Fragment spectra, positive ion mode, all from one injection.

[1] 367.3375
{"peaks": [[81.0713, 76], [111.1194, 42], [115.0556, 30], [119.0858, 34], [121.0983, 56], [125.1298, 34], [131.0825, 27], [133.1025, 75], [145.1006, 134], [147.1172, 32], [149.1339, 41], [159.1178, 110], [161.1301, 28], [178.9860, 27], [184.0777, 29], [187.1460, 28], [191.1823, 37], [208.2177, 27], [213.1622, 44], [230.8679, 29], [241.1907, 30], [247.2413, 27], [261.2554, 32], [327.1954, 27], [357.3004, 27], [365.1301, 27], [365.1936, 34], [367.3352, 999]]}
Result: Tentative composition C27H43+. Eluted at 10.5 min.

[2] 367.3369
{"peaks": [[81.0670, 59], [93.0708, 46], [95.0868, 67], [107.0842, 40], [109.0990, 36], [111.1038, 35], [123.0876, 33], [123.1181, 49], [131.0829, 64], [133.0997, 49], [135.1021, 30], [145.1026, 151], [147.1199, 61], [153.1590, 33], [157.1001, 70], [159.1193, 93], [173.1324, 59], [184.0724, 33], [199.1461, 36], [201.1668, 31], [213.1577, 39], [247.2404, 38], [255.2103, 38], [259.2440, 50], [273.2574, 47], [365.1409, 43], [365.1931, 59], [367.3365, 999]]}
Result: Assigned ions: 273.2574 C20H33+, 255.2103 C19H27+, 173.1324 C13H17+, 93.0708 C7H9+. The ion is C27H43+. Eluted at 10.5 min.

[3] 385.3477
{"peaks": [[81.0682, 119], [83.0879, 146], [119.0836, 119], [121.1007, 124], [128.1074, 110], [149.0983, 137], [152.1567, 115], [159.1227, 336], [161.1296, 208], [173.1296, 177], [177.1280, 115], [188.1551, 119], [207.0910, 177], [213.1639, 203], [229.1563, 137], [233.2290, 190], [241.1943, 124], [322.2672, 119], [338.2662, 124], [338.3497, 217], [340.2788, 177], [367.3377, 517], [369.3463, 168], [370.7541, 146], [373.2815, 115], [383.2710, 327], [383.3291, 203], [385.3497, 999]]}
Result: Losses from the precursor: H2O to 367.3377. Fragments with one fitting formula: 128.1074 C7H14NO+, 121.1007 C9H13+. Eluted at 10.5 min.

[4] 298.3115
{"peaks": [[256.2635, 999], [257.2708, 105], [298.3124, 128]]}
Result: Likely formula C19H39NO ([M+H]+, ion C19H40NO+). Class: Fatty Acyls. Eluted at 10.6 min.
Possible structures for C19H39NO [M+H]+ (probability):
  0.15 Hexadecanoic acid propylamide, CCCCCCCCCCCCCCCC(=O)NCCC
  0.09 Palmitoylisopropylamide, CCCCCCCCCCCCCCCC(=O)NC(C)C
  0.76 not listed

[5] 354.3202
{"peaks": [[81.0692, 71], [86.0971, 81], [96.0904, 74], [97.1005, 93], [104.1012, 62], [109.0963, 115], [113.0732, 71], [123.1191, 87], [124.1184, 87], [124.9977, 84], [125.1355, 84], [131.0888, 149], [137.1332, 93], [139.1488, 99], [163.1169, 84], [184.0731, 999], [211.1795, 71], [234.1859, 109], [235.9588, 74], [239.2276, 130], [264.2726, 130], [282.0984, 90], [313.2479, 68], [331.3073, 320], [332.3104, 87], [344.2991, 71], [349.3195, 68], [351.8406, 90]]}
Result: Fragments with one fitting formula: 139.1488 C10H19+, 137.1332 C10H17+, 97.1005 C7H13+. Eluted at 10.6 min.

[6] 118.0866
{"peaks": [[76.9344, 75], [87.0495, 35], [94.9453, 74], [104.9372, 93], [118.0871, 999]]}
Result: The ion is C5H12NO2+. Eluted at 10.8 min.

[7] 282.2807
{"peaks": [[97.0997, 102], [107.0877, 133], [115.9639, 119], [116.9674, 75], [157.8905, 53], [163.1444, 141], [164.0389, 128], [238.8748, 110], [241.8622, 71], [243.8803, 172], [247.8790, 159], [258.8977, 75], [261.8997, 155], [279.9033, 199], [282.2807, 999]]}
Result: Tentative composition C18H36NO+. This scan alone may not settle the call. Much of the strong signal is not assigned to this ion. Eluted at 10.9 min.

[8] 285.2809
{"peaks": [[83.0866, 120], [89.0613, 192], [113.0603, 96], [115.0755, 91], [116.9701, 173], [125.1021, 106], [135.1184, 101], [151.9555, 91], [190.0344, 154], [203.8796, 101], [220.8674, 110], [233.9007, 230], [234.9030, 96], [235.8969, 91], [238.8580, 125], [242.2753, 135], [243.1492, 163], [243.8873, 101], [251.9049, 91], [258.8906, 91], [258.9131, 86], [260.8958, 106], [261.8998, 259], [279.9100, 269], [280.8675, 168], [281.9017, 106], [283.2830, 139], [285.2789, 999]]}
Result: Tentative composition C18H37O2+. This scan alone may not settle the call. Much of the strong signal is not assigned to this ion. Eluted at 10.9 min.

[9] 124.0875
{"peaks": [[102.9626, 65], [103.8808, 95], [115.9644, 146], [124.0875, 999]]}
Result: Tentative composition C6H10N3+. Eluted at 11.0 min.

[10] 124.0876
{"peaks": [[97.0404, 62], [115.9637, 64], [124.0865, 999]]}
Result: Tentative composition C6H10N3+. This scan alone may not settle the call. Eluted at 11.0 min.

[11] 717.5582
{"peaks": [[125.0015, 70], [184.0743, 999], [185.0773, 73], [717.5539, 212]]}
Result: Tentative composition C39H78N2O7P+. Eluted at 11.1 min.

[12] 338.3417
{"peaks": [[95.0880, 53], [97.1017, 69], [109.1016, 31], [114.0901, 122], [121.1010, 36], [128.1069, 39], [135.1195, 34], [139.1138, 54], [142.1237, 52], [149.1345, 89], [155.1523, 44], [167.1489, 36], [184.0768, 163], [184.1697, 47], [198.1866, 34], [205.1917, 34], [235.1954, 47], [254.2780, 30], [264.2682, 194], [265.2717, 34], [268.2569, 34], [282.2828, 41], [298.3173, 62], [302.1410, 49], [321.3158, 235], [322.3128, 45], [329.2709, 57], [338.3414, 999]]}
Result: Formula candidates: C22H44NO+ (50% of fragment height). Top candidate: [M+H]+ of C22H43NO. Losses from the precursor: NH3 to 321.3158. Fragments with one fitting formula: 142.1237 C8H16NO+, 121.1010 C9H13+, 97.1017 C7H13+. Eluted at 11.3 min.

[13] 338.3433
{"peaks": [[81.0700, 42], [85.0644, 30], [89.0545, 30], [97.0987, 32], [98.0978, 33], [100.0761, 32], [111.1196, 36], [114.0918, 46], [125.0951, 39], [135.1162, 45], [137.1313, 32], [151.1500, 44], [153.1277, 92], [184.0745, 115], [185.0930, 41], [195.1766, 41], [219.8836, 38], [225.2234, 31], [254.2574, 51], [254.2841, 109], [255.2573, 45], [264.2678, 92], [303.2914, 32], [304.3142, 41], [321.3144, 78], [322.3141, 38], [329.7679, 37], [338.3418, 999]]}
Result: Fragments with one fitting formula: 153.1277 C10H17O+, 135.1162 C10H15+, 114.0918 C6H12NO+. Eluted at 11.3 min.

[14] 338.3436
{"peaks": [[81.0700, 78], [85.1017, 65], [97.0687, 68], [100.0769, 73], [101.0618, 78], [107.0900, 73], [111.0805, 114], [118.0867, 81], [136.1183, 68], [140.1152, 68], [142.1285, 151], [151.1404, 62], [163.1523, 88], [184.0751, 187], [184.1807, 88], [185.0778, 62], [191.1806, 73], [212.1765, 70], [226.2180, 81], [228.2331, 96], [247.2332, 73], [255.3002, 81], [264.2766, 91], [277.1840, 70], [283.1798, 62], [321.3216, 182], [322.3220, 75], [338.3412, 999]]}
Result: Fragments with one fitting formula: 118.0867 C5H12NO2+, 85.1017 C6H13+, 81.0700 C6H9+. Eluted at 11.3 min.

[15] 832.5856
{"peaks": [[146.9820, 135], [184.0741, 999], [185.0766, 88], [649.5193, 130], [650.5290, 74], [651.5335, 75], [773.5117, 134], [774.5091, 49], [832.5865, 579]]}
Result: Tentative composition C46H84NNaO8P+. Class: Glycerophospholipids. Eluted at 11.5 min.

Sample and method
Organism: Mus musculus
Acquired on: maXis
Treatment: poly I:C, no Streptococcus
Material: fetal intestine
Title: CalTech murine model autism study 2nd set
